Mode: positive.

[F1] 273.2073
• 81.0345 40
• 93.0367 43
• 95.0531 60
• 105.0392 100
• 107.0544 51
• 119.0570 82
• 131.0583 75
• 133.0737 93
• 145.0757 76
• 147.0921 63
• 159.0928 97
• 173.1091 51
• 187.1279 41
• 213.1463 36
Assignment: Small ions: 145.0757 C9H9N2+. Observed at 6.6 min.

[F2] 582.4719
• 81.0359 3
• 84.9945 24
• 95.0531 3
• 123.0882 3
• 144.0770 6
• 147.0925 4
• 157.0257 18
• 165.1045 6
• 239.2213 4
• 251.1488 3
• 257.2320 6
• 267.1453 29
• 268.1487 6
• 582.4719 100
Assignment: Small ions: 144.0770 C5H10N3O2+. Observed at 8.1 min.

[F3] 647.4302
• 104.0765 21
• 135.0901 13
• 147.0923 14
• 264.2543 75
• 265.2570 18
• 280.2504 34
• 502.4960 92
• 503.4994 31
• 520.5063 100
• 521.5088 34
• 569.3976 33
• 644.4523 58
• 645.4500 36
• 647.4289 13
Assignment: No annotation. Observed at 6.9 min.

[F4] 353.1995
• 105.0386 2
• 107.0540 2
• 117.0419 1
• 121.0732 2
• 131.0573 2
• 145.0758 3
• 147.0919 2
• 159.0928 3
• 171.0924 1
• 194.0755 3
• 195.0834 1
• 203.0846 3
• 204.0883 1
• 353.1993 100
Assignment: Small ions: 145.0758 C9H9N2+. Observed at 6.2 min.

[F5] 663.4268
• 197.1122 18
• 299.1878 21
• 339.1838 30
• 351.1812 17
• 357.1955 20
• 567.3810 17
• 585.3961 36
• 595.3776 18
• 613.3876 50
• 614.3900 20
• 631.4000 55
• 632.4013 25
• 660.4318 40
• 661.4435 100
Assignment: Ion formula probably C41H59O7+. Much of the strong signal is not assigned to this ion. Observed at 7.6 min.

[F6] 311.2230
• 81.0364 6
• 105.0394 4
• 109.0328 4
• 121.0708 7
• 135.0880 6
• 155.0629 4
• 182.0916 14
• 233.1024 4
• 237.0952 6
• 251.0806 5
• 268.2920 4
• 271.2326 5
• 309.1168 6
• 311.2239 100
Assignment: No annotation. Observed at 7.6 min.

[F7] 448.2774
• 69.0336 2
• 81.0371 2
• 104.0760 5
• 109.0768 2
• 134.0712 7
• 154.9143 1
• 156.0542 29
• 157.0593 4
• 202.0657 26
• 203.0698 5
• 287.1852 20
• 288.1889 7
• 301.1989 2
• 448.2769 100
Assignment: Small ions: 134.0712 C7H8N3+, 69.0336 C4H5O+. Observed at 7.0 min.

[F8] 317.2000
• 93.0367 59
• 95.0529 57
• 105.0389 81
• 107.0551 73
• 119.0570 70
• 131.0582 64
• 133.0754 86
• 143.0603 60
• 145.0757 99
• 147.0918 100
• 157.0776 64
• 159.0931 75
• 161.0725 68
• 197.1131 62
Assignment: Small ions: 145.0757 C9H9N2+, 143.0603 C9H7N2+. Observed at 8.3 min.

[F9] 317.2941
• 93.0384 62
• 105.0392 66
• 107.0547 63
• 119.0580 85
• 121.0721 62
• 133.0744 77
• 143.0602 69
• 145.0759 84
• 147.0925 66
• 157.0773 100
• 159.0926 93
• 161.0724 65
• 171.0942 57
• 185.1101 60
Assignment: Not annotated. Observed at 7.2 min.

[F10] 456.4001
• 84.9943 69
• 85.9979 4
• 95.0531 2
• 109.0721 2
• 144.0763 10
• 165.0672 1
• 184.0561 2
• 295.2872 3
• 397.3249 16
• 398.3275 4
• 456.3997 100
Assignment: Precursor loses C3H9N to 397.3249. Small ions: 144.0763 C5H10N3O2+. Observed at 7.5 min.

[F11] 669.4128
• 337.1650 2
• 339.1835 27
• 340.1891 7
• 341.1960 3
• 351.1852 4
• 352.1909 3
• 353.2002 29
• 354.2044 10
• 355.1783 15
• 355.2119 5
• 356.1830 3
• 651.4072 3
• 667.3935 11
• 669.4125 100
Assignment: Candidate ion formulas, none certain: C38H57N2O8+ (88% of fragment height). Observed at 7.0 min.

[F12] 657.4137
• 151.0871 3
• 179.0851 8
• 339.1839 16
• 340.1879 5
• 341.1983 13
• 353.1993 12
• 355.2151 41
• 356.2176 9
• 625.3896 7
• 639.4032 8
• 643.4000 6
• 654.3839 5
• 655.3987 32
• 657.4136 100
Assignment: Ion formula probably C42H57O6+. Another ion of the same compound would help confirm this. Observed at 6.8 min.

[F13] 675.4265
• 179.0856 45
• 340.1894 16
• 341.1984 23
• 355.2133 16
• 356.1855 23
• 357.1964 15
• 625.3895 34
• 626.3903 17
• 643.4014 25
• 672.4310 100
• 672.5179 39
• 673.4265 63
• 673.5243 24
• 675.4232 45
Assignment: Not annotated. Observed at 7.5 min.

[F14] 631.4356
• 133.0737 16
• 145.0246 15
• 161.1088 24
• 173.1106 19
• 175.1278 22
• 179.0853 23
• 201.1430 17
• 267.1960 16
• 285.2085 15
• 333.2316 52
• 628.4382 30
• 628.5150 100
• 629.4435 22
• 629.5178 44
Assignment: No annotation. Observed at 8.2 min.

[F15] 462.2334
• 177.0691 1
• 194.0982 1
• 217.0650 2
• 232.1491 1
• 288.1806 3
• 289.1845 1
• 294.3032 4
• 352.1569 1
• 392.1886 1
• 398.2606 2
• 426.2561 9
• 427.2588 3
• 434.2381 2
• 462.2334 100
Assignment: Precursor loses CO to 434.2381, HCl to 426.2561. Observed at 6.3 min.

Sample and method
Organism or sample type: Sarcophyton glaucum
Acquired on: maXis
Preparation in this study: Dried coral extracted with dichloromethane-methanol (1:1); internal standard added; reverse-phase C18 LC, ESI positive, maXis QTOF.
Extract: dichloromethane-methanol (1:1)
Latitude and longitude as deposited: 7.27 N, 134.53 E
Genotype: clade F
Method: C18 reverse phase, ESI positive, maXis
Material: soft coral tissue, dried
Project: Sarcophyton coral samples from Palau
MassIVE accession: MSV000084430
